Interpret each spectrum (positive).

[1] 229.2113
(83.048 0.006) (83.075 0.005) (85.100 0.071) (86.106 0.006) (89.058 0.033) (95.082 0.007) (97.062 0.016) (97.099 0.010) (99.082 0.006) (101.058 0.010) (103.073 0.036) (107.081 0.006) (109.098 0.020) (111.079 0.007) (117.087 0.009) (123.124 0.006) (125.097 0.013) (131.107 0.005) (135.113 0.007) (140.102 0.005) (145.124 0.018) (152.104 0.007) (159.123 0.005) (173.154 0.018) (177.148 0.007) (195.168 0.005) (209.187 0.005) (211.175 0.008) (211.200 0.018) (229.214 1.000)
Precursor loses H2O to 211.200. Elutes at 7.0 min.

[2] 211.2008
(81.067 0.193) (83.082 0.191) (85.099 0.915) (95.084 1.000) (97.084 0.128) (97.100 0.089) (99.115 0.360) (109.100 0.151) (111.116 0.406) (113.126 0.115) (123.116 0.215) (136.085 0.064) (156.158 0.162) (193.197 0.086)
Unknown. Elutes at 7.0 min.

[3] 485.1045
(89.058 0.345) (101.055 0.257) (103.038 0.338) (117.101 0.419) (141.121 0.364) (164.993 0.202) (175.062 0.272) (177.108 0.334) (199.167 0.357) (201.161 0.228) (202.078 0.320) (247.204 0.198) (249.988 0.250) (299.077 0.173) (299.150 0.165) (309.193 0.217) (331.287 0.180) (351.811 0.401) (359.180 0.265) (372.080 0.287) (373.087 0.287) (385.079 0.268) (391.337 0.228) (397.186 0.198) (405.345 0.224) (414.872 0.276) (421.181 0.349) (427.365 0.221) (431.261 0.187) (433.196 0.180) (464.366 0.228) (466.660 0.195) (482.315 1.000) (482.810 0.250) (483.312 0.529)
Small ions: 117.101 C5H13N2O+, 103.038 C4H7O3+, 89.058 C4H9O2+. Often a marker: 89.058 (polyethylene glycol unit); isomers are possible. Elutes at 7.1 min.

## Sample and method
Sample origin: Homo sapiens
Instrument: maXis
Preparation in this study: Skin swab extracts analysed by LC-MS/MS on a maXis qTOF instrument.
Material: skin swab extract
Data set: skin swabs
Accession: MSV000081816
